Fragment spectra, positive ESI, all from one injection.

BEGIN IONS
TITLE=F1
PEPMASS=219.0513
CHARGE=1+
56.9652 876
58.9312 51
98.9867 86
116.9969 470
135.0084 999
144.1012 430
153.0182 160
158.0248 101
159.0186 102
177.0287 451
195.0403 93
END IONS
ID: Likely calcium adduct ion: CaC3H14N3O4Na+. Estimated probability 0.62. Eluted at 10.2 min.

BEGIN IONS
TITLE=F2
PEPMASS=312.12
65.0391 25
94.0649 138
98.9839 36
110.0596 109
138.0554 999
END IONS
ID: Low-mass fragments fit 138.0554 C7H8NO2+, 110.0596 C6H8NO+, 94.0649 C6H8N+. Eluted at 10.2 min.

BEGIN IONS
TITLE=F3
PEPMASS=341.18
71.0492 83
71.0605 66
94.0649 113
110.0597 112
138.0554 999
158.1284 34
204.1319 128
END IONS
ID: Low-mass fragments fit 138.0554 C7H8NO2+, 110.0597 C6H8NO+, 94.0649 C6H8N+, 71.0605 C3H7N2+, 71.0492 C4H7O+. Eluted at 10.2 min.

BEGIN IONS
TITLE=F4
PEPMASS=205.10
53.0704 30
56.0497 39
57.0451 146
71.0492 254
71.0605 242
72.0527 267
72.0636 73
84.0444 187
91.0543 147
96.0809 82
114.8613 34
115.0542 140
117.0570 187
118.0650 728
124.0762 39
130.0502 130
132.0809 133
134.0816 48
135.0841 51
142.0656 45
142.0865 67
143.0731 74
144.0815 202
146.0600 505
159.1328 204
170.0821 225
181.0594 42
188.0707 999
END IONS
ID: Low-mass fragments fit 142.0865 C7H12NO2+, 115.0542 C9H7+, 96.0809 C6H10N+, 91.0543 C7H7+, 84.0444 C4H6NO+, 71.0605 C3H7N2+, 71.0492 C4H7O+, 57.0451 C2H5N2+. Commonly read as 84.0444 (glutamate or glutamine fragment), though other structures fit. Eluted at 10.2 min.

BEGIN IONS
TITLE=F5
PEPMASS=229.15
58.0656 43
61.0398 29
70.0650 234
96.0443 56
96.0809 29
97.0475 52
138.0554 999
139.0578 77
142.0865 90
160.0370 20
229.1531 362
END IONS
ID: Low-mass fragments fit 70.0650 C4H8N+. Commonly read as 70.0650 (proline immonium), though other structures fit. Eluted at 10.2 min.

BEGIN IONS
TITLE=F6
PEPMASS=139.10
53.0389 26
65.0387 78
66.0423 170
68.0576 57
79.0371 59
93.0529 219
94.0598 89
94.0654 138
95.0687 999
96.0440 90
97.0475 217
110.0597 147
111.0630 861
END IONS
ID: Low-mass fragments fit 110.0597 C6H8NO+, 96.0440 C5H6NO+, 94.0654 C6H8N+, 65.0387 C5H5+. Eluted at 10.2 min.

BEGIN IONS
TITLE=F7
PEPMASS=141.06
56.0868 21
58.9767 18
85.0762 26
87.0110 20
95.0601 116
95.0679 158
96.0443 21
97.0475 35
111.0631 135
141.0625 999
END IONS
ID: No annotation. Eluted at 10.2 min.

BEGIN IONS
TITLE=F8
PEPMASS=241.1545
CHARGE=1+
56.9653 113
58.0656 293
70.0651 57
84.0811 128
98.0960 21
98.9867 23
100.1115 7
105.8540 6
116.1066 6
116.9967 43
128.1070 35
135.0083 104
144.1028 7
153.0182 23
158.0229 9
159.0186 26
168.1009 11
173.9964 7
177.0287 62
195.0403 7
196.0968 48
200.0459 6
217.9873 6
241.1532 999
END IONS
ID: Low-mass fragments fit 128.1070 C7H14NO+, 98.0960 C6H12N+, 84.0811 C5H10N+, 70.0651 C4H8N+. Commonly read as 84.0811 (lysine or pipecolate immonium), 70.0651 (proline immonium), though other structures fit. Eluted at 10.2 min.

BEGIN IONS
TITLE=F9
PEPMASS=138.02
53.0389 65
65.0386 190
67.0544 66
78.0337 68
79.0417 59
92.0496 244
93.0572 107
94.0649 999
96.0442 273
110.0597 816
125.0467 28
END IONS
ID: Low-mass fragments fit 78.0337 C5H4N+. Eluted at 10.2 min.

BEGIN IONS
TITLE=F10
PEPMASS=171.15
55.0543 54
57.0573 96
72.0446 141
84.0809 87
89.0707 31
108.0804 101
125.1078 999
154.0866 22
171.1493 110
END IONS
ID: Low-mass fragments fit 125.1078 C7H13N2+, 84.0809 C5H10N+, 72.0446 C3H6NO+, 55.0543 C4H7+. Eluted at 10.2 min.

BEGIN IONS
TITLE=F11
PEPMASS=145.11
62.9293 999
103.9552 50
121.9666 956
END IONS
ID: Reads as inorganic or metal-containing ion. Estimated probability 0.80. Eluted at 10.2 min.

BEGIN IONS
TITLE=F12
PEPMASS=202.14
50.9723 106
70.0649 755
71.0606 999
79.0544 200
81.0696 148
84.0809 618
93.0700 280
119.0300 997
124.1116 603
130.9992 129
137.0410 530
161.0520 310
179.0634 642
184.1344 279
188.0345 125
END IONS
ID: No confident match or formula. Eluted at 10.2 min.

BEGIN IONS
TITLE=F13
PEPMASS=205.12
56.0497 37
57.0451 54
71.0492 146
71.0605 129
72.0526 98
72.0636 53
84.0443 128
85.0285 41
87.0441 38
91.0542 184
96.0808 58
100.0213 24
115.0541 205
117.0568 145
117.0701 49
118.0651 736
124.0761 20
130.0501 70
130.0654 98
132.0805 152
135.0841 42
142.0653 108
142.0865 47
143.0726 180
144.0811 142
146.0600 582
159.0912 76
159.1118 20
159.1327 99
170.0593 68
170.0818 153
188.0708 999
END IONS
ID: Low-mass fragments fit 144.0811 C10H10N+, 132.0805 C9H10N+, 130.0654 C9H8N+, 130.0501 C5H8NO3+, 96.0808 C6H10N+, 84.0443 C4H6NO+, 71.0605 C3H7N2+, 71.0492 C4H7O+, 57.0451 C2H5N2+. Eluted at 10.2 min.

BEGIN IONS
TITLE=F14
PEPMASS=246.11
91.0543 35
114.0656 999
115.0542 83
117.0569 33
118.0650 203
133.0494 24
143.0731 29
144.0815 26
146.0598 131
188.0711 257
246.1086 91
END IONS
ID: Low-mass fragments fit 118.0650 C8H8N+. Eluted at 10.2 min.

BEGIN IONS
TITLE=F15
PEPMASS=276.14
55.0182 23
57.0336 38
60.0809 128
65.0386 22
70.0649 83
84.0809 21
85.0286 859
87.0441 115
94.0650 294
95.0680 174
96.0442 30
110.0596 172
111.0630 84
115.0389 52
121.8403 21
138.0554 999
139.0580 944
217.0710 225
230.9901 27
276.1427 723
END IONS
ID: Low-mass fragments fit 110.0596 C6H8NO+, 94.0650 C6H8N+, 70.0649 C4H8N+, 60.0809 C3H10N+. Eluted at 10.2 min.

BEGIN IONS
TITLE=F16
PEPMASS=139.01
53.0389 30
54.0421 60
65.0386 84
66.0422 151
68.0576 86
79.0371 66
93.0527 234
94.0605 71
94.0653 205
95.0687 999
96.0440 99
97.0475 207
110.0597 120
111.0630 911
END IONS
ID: Low-mass fragments fit 65.0386 C5H5+. Eluted at 10.2 min.

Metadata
Source: Homo sapiens
Acquired on: Q Exactive
Preparation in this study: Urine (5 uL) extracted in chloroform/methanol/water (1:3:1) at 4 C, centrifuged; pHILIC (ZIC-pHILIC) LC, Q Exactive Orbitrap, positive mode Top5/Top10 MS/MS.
Material: urine
Smoking: Smoker
Extract: chloroform/methanol/water (1:3:1)
Clinical group: resistant hypertension patients
Method: pHILIC, Q Exactive, positive mode MS/MS
Data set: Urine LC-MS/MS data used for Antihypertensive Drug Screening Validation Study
